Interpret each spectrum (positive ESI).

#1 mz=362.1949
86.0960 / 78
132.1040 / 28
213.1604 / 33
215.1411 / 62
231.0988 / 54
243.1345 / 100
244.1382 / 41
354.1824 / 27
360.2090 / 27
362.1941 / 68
Likely formula C15H27N3O7 ([M+H]+, ion C15H28N3O7+). This scan alone may not settle the call. (p = 0.93). It comes off at 1.8 min.
Peak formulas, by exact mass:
362.1941 C15H28N3O7+ (precursor)
243.1345 C11H19N2O4+ (C4H9NO3 lost)
231.0988 C9H15N2O5+ (C6H13NO2 lost)
215.1411 C10H19N2O3+ (C5H9NO4 lost)
213.1604 C11H21N2O2+ (C4H7NO5 lost)
132.1040 C6H14NO2+
86.0960 C5H12N+

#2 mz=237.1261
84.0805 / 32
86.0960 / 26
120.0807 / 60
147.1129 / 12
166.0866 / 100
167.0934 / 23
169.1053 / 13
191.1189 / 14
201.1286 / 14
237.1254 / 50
Likely formula C12H16N2O3 ([M+H]+, ion C12H17N2O3+). Class: Carboxylic acids and derivatives. (p = 0.82). It comes off at 1.9 min.
Structure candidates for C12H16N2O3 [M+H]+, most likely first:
0.23 Ala-phe, CC(N)C(=O)NC(Cc1ccccc1)C(=O)O
0.04 beta-Ala-Phe, NCCC(=O)NC(Cc1ccccc1)C(=O)O
0.73 other
Peak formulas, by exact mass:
237.1254 C12H17N2O3+ (precursor)
191.1189 C11H15N2O+ (CH2O2 lost)
166.0866 C9H12NO2+ (C3H5NO lost)
120.0807 C8H10N+ (C4H7NO3 lost)
86.0960 C5H12N+ (C7H5NO3 lost)
84.0805 C5H10N+ (C7H7NO3 lost)

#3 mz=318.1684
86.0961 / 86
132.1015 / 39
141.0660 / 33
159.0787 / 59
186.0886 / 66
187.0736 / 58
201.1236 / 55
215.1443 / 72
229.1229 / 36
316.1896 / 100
Likely formula C13H23N3O6 ([M+H]+, ion C13H24N3O6+). This scan alone may not settle the call. (p = 0.91). It comes off at 1.8 min.
Peak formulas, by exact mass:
201.1236 C9H17N2O3+ (C4H7NO3 lost)
187.0736 C7H11N2O4+ (C6H13NO2 lost)
186.0886 C7H12N3O3+ (C6H12O3 lost)
159.0787 C6H11N2O3+ (C7H13NO3 lost)
141.0660 C6H9N2O2+ (C7H15NO4 lost)
132.1015 C6H14NO2+ (C7H10N2O4 lost)
86.0961 C5H12N+

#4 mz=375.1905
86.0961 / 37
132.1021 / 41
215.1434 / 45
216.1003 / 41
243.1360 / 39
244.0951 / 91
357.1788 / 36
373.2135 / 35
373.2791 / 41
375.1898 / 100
Likely formula C15H26N4O7 ([M+H]+, ion C15H27N4O7+). This scan alone may not settle the call. (p = 0.89). It comes off at 1.8 min.
Peak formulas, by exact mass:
375.1898 C15H27N4O7+ (precursor)
357.1788 C15H25N4O6+ (H2O lost)
243.1360 C11H19N2O4+ (C4H8N2O3 lost)
132.1021 C6H14NO2+
86.0961 C5H12N+

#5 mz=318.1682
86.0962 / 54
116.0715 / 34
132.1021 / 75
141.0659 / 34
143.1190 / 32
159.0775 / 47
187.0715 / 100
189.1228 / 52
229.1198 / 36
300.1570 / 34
Precursor loses H2O to 300.1570, C5H7NO3 to 189.1228. Low-mass fragments fit 116.0715 C5H10NO2+, 86.0962 C5H12N+. Formula: undetermined. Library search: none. It comes off at 1.8 min.

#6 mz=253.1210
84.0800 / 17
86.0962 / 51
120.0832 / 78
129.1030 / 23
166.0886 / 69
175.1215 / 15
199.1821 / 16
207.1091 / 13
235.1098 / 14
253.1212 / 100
[M+H]+ of C12H16N2O4; a weak lead is Ser-phe, NC(CO)C(=O)NC(Cc1ccccc1)C(=O)O or something close to it. Class: Carboxylic acids and derivatives. (p = 0.70). It comes off at 1.8 min.
Structure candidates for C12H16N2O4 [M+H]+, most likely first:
0.70 Ser-phe, NC(CO)C(=O)NC(Cc1ccccc1)C(=O)O
0.30 other
Peak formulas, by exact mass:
253.1212 C12H17N2O4+ (precursor)
235.1098 C12H15N2O3+ (H2O lost)
166.0886 C9H12NO2+ (C3H5NO2 lost)
129.1030 C6H13N2O+ (C6H4O3 lost)
86.0962 C5H12N+ (C7H5NO4 lost)
84.0800 C5H10N+ (C7H7NO4 lost)

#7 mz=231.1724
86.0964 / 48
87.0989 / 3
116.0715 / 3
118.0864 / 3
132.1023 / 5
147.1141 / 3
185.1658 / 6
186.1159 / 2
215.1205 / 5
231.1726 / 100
Likely formula C11H22N2O3 ([M+H]+, ion C11H23N2O3+). Class: Carboxylic acids and derivatives. (p = 0.97). It comes off at 1.9 min.
Structure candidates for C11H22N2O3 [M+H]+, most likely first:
0.30 CCCCNCC(=O)NC(C(=O)O)C(C)C
0.12 Leucylvaline, CC(C)CC(N)C(=O)NC(C(=O)O)C(C)C
0.07 H-Ile-Val-OH, CCC(C)C(N)C(=O)NC(C(=O)O)C(C)C
0.04 Valylleucine, CC(C)CC(NC(=O)C(N)C(C)C)C(=O)O
0.47 other
Peak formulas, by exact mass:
231.1726 C11H23N2O3+ (precursor)
185.1658 C10H21N2O+ (CH2O2 lost)
147.1141 C6H15N2O2+ (C5H8O lost)
132.1023 C6H14NO2+ (C5H9NO lost)
118.0864 C5H12NO2+ (C6H11NO lost)
116.0715 C5H10NO2+ (C6H13NO lost)
86.0964 C5H12N+ (C6H11NO3 lost)

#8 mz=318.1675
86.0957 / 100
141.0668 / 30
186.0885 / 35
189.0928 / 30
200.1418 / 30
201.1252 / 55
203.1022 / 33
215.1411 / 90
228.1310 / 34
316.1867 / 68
Likely formula C13H23N3O6 ([M+H]+, ion C13H24N3O6+). This scan alone may not settle the call. (p = 0.91). It comes off at 1.7 min.
Peak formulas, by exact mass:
215.1411 C10H19N2O3+ (C3H5NO3 lost)
203.1022 C8H15N2O4+ (C5H9NO2 lost)
201.1252 C9H17N2O3+ (C4H7NO3 lost)
189.0928 C12H13O2+ (CH11N3O4 lost)
186.0885 C7H12N3O3+ (C6H12O3 lost)
141.0668 C6H9N2O2+ (C7H15NO4 lost)
86.0957 C5H12N+

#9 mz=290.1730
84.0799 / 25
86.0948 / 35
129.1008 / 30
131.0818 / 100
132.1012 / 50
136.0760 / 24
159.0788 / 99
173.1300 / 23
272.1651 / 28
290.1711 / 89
Likely formula C12H23N3O5 ([M+H]+, ion C12H24N3O5+). This scan alone may not settle the call. (p = 0.88). It comes off at 1.8 min.
Peak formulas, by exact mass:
290.1711 C12H24N3O5+ (precursor)
173.1300 C8H17N2O2+ (C4H7NO3 lost)
159.0788 C6H11N2O3+ (C6H13NO2 lost)
136.0760 C8H10NO+ (C4H14N2O4 lost)
132.1012 C6H14NO2+ (C6H10N2O3 lost)
131.0818 C5H11N2O2+ (C7H13NO3 lost)
84.0799 C5H10N+

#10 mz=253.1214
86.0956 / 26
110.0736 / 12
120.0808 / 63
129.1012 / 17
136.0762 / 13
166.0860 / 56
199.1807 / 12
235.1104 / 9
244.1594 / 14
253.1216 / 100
[M+H]+ of C12H16N2O4; probably Ser-phe, NC(CO)C(=O)NC(Cc1ccccc1)C(=O)O or a near isomer. Class: Carboxylic acids and derivatives. (p = 0.70). It comes off at 1.8 min.
Structure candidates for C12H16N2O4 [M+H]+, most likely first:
0.70 Ser-phe, NC(CO)C(=O)NC(Cc1ccccc1)C(=O)O
0.30 other
Peak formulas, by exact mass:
253.1216 C12H17N2O4+ (precursor)
235.1104 C12H15N2O3+ (H2O lost)
166.0860 C9H12NO2+ (C3H5NO2 lost)
136.0762 C8H10NO+ (C4H7NO3 lost)
129.1012 C6H13N2O+ (C6H4O3 lost)
120.0808 C8H10N+ (C4H7NO4 lost)
86.0956 C5H12N+ (C7H5NO4 lost)

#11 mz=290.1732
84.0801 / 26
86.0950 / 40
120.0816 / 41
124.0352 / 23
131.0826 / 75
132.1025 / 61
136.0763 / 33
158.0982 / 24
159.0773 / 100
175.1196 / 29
Candidate ion formulas, none certain: C12H24N3O5+ 0.83. If right, neutral C12H23N3O5, [M+H]+. Assuming C12H24N3O5+: fragments: 159.0773 C6H11N2O3+, 158.0982 C11H12N+, 136.0763 C8H10NO+, 132.1025 C6H14NO2+, 131.0826 C5H11N2O2+, 120.0816 C8H10N+, 86.0950 C5H12N+, 84.0801 C5H10N+. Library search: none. It comes off at 1.8 min.

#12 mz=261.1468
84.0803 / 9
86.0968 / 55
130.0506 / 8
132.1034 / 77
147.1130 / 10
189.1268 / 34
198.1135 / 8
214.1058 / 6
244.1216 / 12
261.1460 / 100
[M+H]+ of C11H20N2O5; probably gamma-Glutamylleucine, CC(C)CC(NC(=O)CCC(N)C(=O)O)C(=O)O or a near isomer. Class: Carboxylic acids and derivatives. (p = 0.75). It comes off at 1.9 min.
Structure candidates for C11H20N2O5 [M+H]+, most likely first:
0.17 gamma-Glutamylleucine, CC(C)CC(NC(=O)CCC(N)C(=O)O)C(=O)O
0.17 gamma-Glu-Ile, CCC(C)C(NC(=O)CCC(N)C(=O)O)C(=O)O
0.66 other
Peak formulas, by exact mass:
261.1460 C11H21N2O5+ (precursor)
244.1216 C11H18NO5+ (NH3 lost)
214.1058 C10H16NO4+ (CH5NO lost)
198.1135 C10H16NO3+ (CH5NO2 lost)
147.1130 C6H15N2O2+ (C5H6O3 lost)
132.1034 C6H14NO2+ (C5H7NO3 lost)
130.0506 C5H8NO3+ (C6H13NO2 lost)
86.0968 C5H12N+ (C6H9NO5 lost)
84.0803 C5H10N+ (C6H11NO5 lost)

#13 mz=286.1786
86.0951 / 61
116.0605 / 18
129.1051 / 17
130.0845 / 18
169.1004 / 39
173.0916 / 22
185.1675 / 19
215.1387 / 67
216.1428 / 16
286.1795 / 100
Tentative composition C13H24N3O4+. This scan alone may not settle the call. It comes off at 1.8 min.

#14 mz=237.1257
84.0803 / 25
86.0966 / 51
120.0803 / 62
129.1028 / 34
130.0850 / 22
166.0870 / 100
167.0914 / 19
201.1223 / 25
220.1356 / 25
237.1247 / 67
[M+H]+ of C12H16N2O3; a weak lead is Ala-phe, CC(N)C(=O)NC(Cc1ccccc1)C(=O)O or something close to it. (p = 0.56). It comes off at 1.8 min.
Structure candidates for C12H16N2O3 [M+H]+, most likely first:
0.23 Ala-phe, CC(N)C(=O)NC(Cc1ccccc1)C(=O)O
0.15 beta-Ala-Phe, NCCC(=O)NC(Cc1ccccc1)C(=O)O
0.62 other
Peak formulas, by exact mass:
237.1247 C12H17N2O3+ (precursor)
166.0870 C9H12NO2+ (C3H5NO lost)
130.0850 C6H12NO2+ (C6H5NO lost)
129.1028 C6H13N2O+ (C6H4O2 lost)
120.0803 C8H10N+ (C4H7NO3 lost)
86.0966 C5H12N+ (C7H5NO3 lost)
84.0803 C5H10N+ (C7H7NO3 lost)

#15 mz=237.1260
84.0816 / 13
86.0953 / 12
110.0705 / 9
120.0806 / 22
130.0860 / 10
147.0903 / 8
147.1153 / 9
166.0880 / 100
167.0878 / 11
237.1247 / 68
Likely formula C12H16N2O3 ([M+H]+, ion C12H17N2O3+). Class: Carboxylic acids and derivatives. (p = 0.82). It comes off at 1.9 min.
Structure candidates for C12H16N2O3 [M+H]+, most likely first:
0.22 Ala-phe, CC(N)C(=O)NC(Cc1ccccc1)C(=O)O
0.05 beta-Ala-Phe, NCCC(=O)NC(Cc1ccccc1)C(=O)O
0.73 other
Peak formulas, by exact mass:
237.1247 C12H17N2O3+ (precursor)
166.0880 C9H12NO2+ (C3H5NO lost)
130.0860 C6H12NO2+ (C6H5NO lost)
120.0806 C8H10N+ (C4H7NO3 lost)
86.0953 C5H12N+ (C7H5NO3 lost)
84.0816 C5H10N+ (C7H7NO3 lost)

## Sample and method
Source: Mus musculus
Mass spectrometer: maXis
Study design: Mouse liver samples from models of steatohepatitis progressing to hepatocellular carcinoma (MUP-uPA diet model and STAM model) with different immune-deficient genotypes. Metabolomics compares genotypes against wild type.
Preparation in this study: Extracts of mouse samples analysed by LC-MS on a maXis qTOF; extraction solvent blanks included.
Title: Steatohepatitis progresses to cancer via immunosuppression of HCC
Tags: HCC, NAFLD, NASH
